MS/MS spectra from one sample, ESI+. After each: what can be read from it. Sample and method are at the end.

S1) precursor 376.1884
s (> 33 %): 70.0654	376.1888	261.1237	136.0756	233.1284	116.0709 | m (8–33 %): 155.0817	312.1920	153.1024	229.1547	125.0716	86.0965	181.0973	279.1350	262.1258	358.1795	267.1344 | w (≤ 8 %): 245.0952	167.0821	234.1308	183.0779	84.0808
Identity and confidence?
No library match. Ranked ion formulas (unconfirmed): C16H30N3O5S+ (96% of fragment height). Low-mass fragments fit 153.1024 C8H13N2O+, 136.0756 C8H10NO+, 125.0716 C6H9N2O+, 116.0709 C5H10NO2+, 86.0965 C5H12N+, 84.0808 C5H10N+, 70.0654 C4H8N+. Often a marker: 136.0756 (tyrosine immonium), 70.0654 (proline immonium); isomers are possible. Retention time: 69 s.

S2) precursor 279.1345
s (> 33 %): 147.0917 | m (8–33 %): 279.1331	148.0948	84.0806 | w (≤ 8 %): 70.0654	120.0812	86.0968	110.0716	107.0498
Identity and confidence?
Likely alpha-ribazole, Cc1cc2ncn(C3OC(CO)C(O)C3O)c2cc1C (C14H18N2O4, [M+H]+). Likely class: Nucleoside and nucleotide analogues. Retention time: 75 s.
Structure candidates for C14H18N2O4 [M+H]+, most likely first: alpha-ribazole, Cc1cc2ncn(C3OC(CO)C(O)C3O)c2cc1C: 81% | none of these: 19%
Fragment ions: 70.0654 = C4H8N+ | 84.0806 = C5H10N+ | 86.0968 = C5H12N+ | 120.0812 = C8H10N+ | 147.0917 = C9H11N2+ | 279.1331 = C14H19N2O4+ precursor

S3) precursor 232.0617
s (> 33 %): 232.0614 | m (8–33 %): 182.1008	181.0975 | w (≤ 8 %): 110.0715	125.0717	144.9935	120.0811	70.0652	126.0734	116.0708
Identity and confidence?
Ion formula probably C7H15NNaO4S+. Retention time: 79 s.

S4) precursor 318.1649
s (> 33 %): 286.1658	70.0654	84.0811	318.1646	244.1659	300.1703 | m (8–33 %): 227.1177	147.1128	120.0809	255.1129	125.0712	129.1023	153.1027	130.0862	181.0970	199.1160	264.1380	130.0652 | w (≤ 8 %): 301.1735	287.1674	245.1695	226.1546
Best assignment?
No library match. Formula: undetermined. Losses from the precursor: C2H2O3 to 244.1659. Low-mass fragments fit 153.1027 C8H13N2O+, 130.0862 C6H12NO2+, 130.0652 C9H8N+, 129.1023 C6H13N2O+, 125.0712 C6H9N2O+, 120.0809 C8H10N+, 84.0811 C5H10N+, 70.0654 C4H8N+. Often a marker: 120.0809 (phenylalanine immonium), 84.0811 (lysine or pipecolate immonium), 70.0654 (proline immonium); isomers are possible. Retention time: 80 s.

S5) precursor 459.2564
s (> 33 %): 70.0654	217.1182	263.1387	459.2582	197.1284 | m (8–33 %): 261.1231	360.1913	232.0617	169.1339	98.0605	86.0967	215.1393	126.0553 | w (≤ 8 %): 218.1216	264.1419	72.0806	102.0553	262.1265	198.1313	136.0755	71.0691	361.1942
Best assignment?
Ion C24H35N4O5+, likely [M+H]+ of C24H34N4O5; structure open. Likely class: Polypeptides. A better scan would help confirm this. Retention time: 84 s.
Structure candidates for C24H34N4O5 [M+H]+, most likely first: CC(C)C(N)C(=O)N1CCCC1C(=O)N1CCCC1C(=O)NC(Cc1ccccc1)C(=O)O (in silico): 18% | none of these: 82%
Fragment ions: 70.0654 = C4H8N+ | 72.0806 = C4H10N+ | 86.0967 = C5H12N+ | 98.0605 = C5H8NO+ | 102.0553 = C4H8NO2+ | 126.0553 = C6H8NO2+ | 136.0755 = C8H10NO+ | 169.1339 = C9H17N2O+ | 197.1284 = C10H17N2O2+ | 215.1393 = C10H19N2O3+ | 217.1182 = C9H17N2O4+ | 232.0617 = C15H8N2O+• | 261.1231 = C14H17N2O3+ | 263.1387 = C14H19N2O3+ | 360.1913 = C19H26N3O4+ (loss of C5H9NO) | 459.2582 = C24H35N4O5+ precursor

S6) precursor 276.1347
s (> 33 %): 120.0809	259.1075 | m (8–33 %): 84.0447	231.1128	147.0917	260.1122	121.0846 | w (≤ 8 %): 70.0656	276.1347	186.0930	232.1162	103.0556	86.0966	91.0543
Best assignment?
Likely Cyclo(S-Phe-S-Gln), NC(=O)CCC1NC(=O)C(Cc2ccccc2)NC1=O or a close isomer (C14H17N3O3, [M+H]+). Likely class: Carboxylic acids and derivatives. Retention time: 86 s.
Structure candidates for C14H17N3O3 [M+H]+, most likely first: Cyclo(S-Phe-S-Gln), NC(=O)CCC1NC(=O)C(Cc2ccccc2)NC1=O: 70% | none of these: 30%
Fragment ions: 70.0656 = C4H8N+ | 84.0447 = C4H6NO+ | 120.0809 = C8H10N+ | 147.0917 = C9H11N2+ | 231.1128 = C13H15N2O2+ (loss of CH3NO) | 259.1075 = C14H15N2O3+ (loss of NH3) | 276.1347 = C14H18N3O3+ precursor

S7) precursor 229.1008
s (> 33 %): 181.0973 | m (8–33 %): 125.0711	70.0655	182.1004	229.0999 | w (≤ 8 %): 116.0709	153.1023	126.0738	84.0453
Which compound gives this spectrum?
[M+H]+ of C10H16N2O2S; a weak lead is cyclo(methionylpropyl), CSCCC1NC(=O)C2CCCN2C1=O or something close to it. Retention time: 92 s.
Structure candidates for C10H16N2O2S [M+H]+, most likely first: cyclo(methionylpropyl), CSCCC1NC(=O)C2CCCN2C1=O: 60% | none of these: 40%
Fragment ions: 70.0655 = C4H8N+ | 116.0709 = C5H10NO2+ | 125.0711 = C6H9N2O+ | 153.1023 = C8H13N2O+ (loss of C2H4OS) | 181.0973 = C9H13N2O2+ (loss of CH4S) | 229.0999 = C10H17N2O2S+ precursor

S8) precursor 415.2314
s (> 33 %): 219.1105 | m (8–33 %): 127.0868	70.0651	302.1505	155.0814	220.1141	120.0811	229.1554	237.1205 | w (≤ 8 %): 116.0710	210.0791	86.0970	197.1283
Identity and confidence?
Ion formula probably C20H32N4NaO4+. Retention time: 92 s.
Fragment ions: 70.0651 = C4H8N+ | 116.0710 = C5H10NO2+ | 120.0811 = C8H10N+ | 127.0868 = C6H11N2O+ | 155.0814 = C7H11N2O2+ | 219.1105 = C10H16N2NaO2+ | 237.1205 = C10H18N2NaO3+

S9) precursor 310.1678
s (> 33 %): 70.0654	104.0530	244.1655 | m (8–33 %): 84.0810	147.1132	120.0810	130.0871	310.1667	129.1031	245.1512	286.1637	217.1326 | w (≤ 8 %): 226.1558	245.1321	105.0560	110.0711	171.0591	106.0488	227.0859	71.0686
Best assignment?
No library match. Ranked ion formulas (unconfirmed): C13H28NO5S+ (54% of fragment height). Low-mass fragments fit 120.0810 C8H10N+, 106.0488 C3H8NO3+, 84.0810 C5H10N+, 70.0654 C4H8N+. Often a marker: 120.0810 (phenylalanine immonium), 84.0810 (lysine or pipecolate immonium), 70.0654 (proline immonium); isomers are possible. Retention time: 94 s.

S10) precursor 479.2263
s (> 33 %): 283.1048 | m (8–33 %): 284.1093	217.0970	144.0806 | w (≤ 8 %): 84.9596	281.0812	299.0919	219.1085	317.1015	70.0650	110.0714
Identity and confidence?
Ion C24H32N4NaO5+, likely [M+Na]+ of C24H32N4O5; structure open. Likely class: Carboxylic acids and derivatives. This ion alone may not settle the call. Retention time: 105 s.
Fragment ions: 144.0806 = C10H10N+ | 217.0970 = C12H13N2O2+ | 281.0812 = C17H13O4+ | 283.1048 = C14H16N2NaO3+ | 299.0919 = C17H15O5+

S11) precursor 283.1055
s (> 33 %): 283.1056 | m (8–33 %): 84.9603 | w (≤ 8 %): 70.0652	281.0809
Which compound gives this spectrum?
Ion formula C16H15N2O3+; adduct and structure open. Possibly formed in the source. Retention time: 105 s.

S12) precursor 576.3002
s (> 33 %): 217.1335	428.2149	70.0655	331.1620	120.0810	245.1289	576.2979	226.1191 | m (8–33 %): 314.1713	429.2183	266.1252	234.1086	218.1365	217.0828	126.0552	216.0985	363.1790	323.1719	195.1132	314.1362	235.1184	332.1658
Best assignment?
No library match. Formula: undetermined. Low-mass fragments fit 126.0552 C6H8NO2+, 120.0810 C8H10N+, 70.0655 C4H8N+. Often a marker: 120.0810 (phenylalanine immonium), 70.0655 (proline immonium); isomers are possible. Retention time: 113 s.

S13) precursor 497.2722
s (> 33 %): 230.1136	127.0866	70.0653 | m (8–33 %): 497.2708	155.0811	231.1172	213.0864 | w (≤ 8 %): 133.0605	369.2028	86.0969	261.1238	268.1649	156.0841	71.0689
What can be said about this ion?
[M+H]+ of C22H36N6O7; a weak lead is CCC(C)C(NC(=O)C1CCCN1C(=O)CN)C(=O)N1CCCC1C(=O)NC(CC(N)=O)C(=O)O or something close to it. Likely class: Polypeptides. Retention time: 116 s.
Structure candidates for C22H36N6O7 [M+H]+, most likely first: CCC(C)C(NC(=O)C1CCCN1C(=O)CN)C(=O)N1CCCC1C(=O)NC(CC(N)=O)C(=O)O: 20% | CC(C)CC(NC(=O)C1CCCN1C(=O)CN)C(=O)N1CCCC1C(=O)NC(CC(N)=O)C(=O)O (in silico): 6% | none of these: 74%
Fragment ions: 70.0653 = C4H8N+ | 127.0866 = C6H11N2O+ | 133.0605 = C4H9N2O3+ | 155.0811 = C7H11N2O2+ | 213.0864 = C9H13N2O4+ | 230.1136 = C9H16N3O4+ | 497.2708 = C22H37N6O7+ precursor

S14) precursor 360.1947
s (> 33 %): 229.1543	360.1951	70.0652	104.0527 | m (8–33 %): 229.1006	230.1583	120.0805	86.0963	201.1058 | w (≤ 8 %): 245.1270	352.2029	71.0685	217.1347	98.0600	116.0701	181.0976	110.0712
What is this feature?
Ion C16H30N3O4S+, likely [M+H]+ of C16H29N3O4S; structure open. Retention time: 131 s.
Structure candidates for C16H29N3O4S [M+H]+, most likely first: Met-Pro-Ile, CCC(C)C(NC(=O)C1CCCN1C(=O)C(N)CCSC)C(=O)O: 19% | Met-Pro-Leu, CSCCC(N)C(=O)N1CCCC1C(=O)NC(CC(C)C)C(=O)O: 8% | Met-Ile-Pro, CCC(C)C(NC(=O)C(N)CCSC)C(=O)N1CCCC1C(=O)O: 7% | Met-Leu-Pro, CSCCC(N)C(=O)NC(CC(C)C)C(=O)N1CCCC1C(=O)O: 3% | none of these: 63%
Fragment ions: 70.0652 = C4H8N+ | 86.0963 = C5H12N+ | 98.0600 = C5H8NO+ | 104.0527 = C4H10NS+ | 110.0712 = C5H8N3+ | 116.0701 = C5H10NO2+ | 120.0805 = C8H10N+ | 181.0976 = C9H13N2O2+ | 201.1058 = C9H17N2OS+ | 229.1006 = C10H17N2O2S+ | 245.1270 = C14H17N2O2+ | 360.1951 = C16H30N3O4S+ precursor

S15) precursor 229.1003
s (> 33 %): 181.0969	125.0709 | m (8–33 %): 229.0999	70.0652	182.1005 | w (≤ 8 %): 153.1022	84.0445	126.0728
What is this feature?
[M+H]+ of C10H16N2O2S; a weak lead is cyclo(methionylpropyl), CSCCC1NC(=O)C2CCCN2C1=O or something close to it. Retention time: 135 s.
Structure candidates for C10H16N2O2S [M+H]+, most likely first: cyclo(methionylpropyl), CSCCC1NC(=O)C2CCCN2C1=O: 60% | none of these: 40%
Fragment ions: 70.0652 = C4H8N+ | 84.0445 = C4H6NO+ | 125.0709 = C6H9N2O+ | 153.1022 = C8H13N2O+ (loss of C2H4OS) | 181.0969 = C9H13N2O2+ (loss of CH4S) | 229.0999 = C10H17N2O2S+ precursor

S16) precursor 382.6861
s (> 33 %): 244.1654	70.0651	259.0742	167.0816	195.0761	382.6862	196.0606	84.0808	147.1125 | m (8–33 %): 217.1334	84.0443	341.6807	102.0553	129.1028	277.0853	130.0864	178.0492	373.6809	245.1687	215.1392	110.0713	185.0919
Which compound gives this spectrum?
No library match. Formula: undetermined. Low-mass fragments fit 147.1125 C6H15N2O2+, 130.0864 C6H12NO2+, 129.1028 C6H13N2O+, 102.0553 C4H8NO2+, 84.0808 C5H10N+, 84.0443 C4H6NO+, 70.0651 C4H8N+. Often a marker: 84.0808 (lysine or pipecolate immonium), 84.0443 (glutamate or glutamine fragment), 70.0651 (proline immonium); isomers are possible. Retention time: 141 s.

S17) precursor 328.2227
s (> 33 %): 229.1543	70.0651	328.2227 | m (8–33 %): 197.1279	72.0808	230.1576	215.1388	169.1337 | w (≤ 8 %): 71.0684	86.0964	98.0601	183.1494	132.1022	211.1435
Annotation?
[M+H]+ of C16H29N3O4; a weak lead is Diprotin B, CC(C)CC(NC(=O)C1CCCN1C(=O)C(N)C(C)C)C(=O)O or something close to it. Likely class: Carboxylic acids and derivatives. Retention time: 159 s.
Structure candidates for C16H29N3O4 [M+H]+, most likely first: Diprotin B, CC(C)CC(NC(=O)C1CCCN1C(=O)C(N)C(C)C)C(=O)O: 30% | CCC(C)C(NC(=O)C1CCCN1C(=O)C(N)C(C)C)C(=O)O: 11% | none of these: 59%
Fragment ions: 70.0651 = C4H8N+ | 72.0808 = C4H10N+ | 169.1337 = C9H17N2O+ | 197.1279 = C10H17N2O2+ | 215.1388 = C10H19N2O3+ | 328.2227 = C16H30N3O4+ precursor

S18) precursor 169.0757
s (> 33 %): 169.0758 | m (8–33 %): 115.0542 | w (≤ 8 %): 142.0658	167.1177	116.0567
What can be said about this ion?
Tentatively Norharman, c1ccc2c(c1)[nH]c1cnccc12 (C11H8N2, [M+H]+). Likely class: Indoles and derivatives. Retention time: 160 s.
Structure candidates for C11H8N2 [M+H]+, most likely first: Norharman, c1ccc2c(c1)[nH]c1cnccc12: 55% | 5-Carboline, c1ccc2c(c1)[nH]c1ccncc12: 4% | none of these: 41%
Fragment ions: 115.0542 = C9H7+ (loss of C2H2N2) | 142.0658 = C10H8N+ (loss of HCN) | 169.0758 = C11H9N2+ precursor

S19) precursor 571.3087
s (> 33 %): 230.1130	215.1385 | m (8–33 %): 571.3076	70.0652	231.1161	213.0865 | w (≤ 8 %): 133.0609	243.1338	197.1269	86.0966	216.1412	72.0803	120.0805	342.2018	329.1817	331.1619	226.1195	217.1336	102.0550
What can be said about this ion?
Ion formula probably C25H43N6O9+. A better scan would help confirm this. Retention time: 161 s.
Fragment ions: 70.0652 = C4H8N+ | 86.0966 = C5H12N+ | 133.0609 = C4H9N2O3+ | 213.0865 = C9H13N2O4+ | 215.1385 = C10H19N2O3+ | 230.1130 = C9H16N3O4+ | 571.3076 = C25H43N6O9+ precursor

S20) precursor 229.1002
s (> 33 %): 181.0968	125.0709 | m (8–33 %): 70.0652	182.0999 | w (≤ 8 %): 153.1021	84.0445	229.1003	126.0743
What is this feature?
[M+H]+ of C10H16N2O2S; a weak lead is cyclo(methionylpropyl), CSCCC1NC(=O)C2CCCN2C1=O or something close to it. Retention time: 165 s.
Structure candidates for C10H16N2O2S [M+H]+, most likely first: cyclo(methionylpropyl), CSCCC1NC(=O)C2CCCN2C1=O: 60% | none of these: 40%
Fragment ions: 70.0652 = C4H8N+ | 84.0445 = C4H6NO+ | 125.0709 = C6H9N2O+ | 153.1021 = C8H13N2O+ (loss of C2H4OS) | 181.0968 = C9H13N2O2+ (loss of CH4S) | 229.1003 = C10H17N2O2S+ precursor

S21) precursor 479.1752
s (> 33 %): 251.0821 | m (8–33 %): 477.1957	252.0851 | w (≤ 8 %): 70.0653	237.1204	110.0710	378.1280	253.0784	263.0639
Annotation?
Ion formula probably C20H32N4NaO4S2+. Retention time: 171 s.
Fragment ions: 70.0653 = C4H8N+

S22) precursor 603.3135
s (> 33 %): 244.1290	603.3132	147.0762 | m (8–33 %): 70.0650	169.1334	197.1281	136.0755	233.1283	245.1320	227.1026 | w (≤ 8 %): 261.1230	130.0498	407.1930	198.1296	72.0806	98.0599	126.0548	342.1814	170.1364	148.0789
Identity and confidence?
Likely CC(C)C(N)C(=O)N1CCCC1C(=O)NC(Cc1ccc(O)cc1)C(=O)N1CCCC1C(=O)NC(CCC(N)=O)C(=O)O or a close isomer (C29H42N6O8, [M+H]+). Likely class: Polypeptides. Retention time: 177 s.
Structure candidates for C29H42N6O8 [M+H]+, most likely first: CC(C)C(N)C(=O)N1CCCC1C(=O)NC(Cc1ccc(O)cc1)C(=O)N1CCCC1C(=O)NC(CCC(N)=O)C(=O)O: 79% | none of these: 21%
Fragment ions: 70.0650 = C4H8N+ | 130.0498 = C5H8NO3+ | 136.0755 = C8H10NO+ | 147.0762 = C5H11N2O3+ | 169.1334 = C9H17N2O+ | 197.1281 = C10H17N2O2+ | 233.1283 = C13H17N2O2+ | 244.1290 = C10H18N3O4+ | 261.1230 = C14H17N2O3+ | 407.1930 = C19H27N4O6+ | 603.3132 = C29H43N6O8+ precursor

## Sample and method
Source: Burkholderia
Instrument: impact
Treatment: untreated control
Strain: Burkholderia ambifaria H14274
Extract: solid-phase extraction
Medium: LB
Data set: Burkholderia trimethoprim LB
Repository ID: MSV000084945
